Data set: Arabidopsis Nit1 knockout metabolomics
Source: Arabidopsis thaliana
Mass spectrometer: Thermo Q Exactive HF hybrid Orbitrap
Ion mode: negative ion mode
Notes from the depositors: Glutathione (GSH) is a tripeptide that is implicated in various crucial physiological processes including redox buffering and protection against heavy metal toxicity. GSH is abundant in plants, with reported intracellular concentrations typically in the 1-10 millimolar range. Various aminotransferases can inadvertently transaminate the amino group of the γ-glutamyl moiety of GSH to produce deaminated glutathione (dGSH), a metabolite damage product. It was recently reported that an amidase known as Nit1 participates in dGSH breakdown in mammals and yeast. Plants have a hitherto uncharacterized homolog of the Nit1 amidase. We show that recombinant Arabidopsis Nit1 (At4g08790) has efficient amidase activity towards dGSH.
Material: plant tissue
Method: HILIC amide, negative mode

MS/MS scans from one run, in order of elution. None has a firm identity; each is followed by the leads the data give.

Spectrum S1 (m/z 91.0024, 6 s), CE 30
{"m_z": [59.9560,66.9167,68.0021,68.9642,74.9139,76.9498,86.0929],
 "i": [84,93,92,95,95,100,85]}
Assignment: Likely inorganic or metal-containing ion. Confidence 0.65.

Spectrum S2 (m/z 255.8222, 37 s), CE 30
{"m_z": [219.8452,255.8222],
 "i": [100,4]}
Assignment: Likely inorganic or metal-containing ion. A better scan would help confirm this. Confidence 0.78.

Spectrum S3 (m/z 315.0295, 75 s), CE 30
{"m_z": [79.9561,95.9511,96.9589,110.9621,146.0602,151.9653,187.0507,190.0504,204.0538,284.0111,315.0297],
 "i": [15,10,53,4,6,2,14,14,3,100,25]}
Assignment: Tentative composition C11H11N2O7S-.

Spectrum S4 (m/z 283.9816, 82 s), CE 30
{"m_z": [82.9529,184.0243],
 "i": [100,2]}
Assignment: Likely inorganic or metal-containing ion. A better scan would help confirm this. Confidence 0.78.

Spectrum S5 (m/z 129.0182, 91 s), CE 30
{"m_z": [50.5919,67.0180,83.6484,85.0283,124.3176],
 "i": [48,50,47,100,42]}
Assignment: Tentative composition C5H5O4-. A better scan would help confirm this. Confidence 0.90.
Annotated peaks: 85.0283 = C4H5O2- loss of CO2; 67.0180 = C4H3O- loss of CH2O3

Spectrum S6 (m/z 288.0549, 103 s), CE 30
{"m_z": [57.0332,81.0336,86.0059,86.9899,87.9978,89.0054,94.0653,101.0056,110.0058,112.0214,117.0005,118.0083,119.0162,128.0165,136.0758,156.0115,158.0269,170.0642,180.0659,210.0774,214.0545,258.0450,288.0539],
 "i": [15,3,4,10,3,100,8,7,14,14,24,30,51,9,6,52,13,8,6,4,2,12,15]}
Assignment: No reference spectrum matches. Tentative formulas, best first: C11H14NO6S- 0.65. Top candidate: [M-H]- of C11H15NO6S. If C11H14NO6S-: fragment formulas: 180.0659 C9H10NO3-, 158.0269 C6H8NO2S-, 156.0115 C6H6NO2S-, 136.0758 C8H10NO-, 128.0165 C5H6NOS-, 119.0162 C4H7O2S-, 117.0005 C4H5O2S-, 112.0214 C5H6NS-, 110.0058 C5H4NS-, 101.0056 C4H5OS-, 94.0653 C6H8N-, 89.0054 C3H5OS-, 86.9899 C3H3OS-, 57.0332 C3H5O-. Mass differences fit C5H8O4 to 156.0115, C6H8O6 to 112.0214.

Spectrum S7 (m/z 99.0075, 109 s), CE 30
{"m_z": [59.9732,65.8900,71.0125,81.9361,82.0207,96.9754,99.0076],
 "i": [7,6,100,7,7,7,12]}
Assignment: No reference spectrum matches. No formula scored well. Mass differences fit CO to 71.0125. Low-mass fragments fit 71.0125 C3H3O2-.

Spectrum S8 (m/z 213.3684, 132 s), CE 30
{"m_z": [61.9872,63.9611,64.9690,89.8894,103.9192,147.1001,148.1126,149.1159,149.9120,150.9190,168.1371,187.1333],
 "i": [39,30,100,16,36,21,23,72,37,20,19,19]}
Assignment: Likely inorganic or metal-containing ion. A better scan would help confirm this. Confidence 0.77.
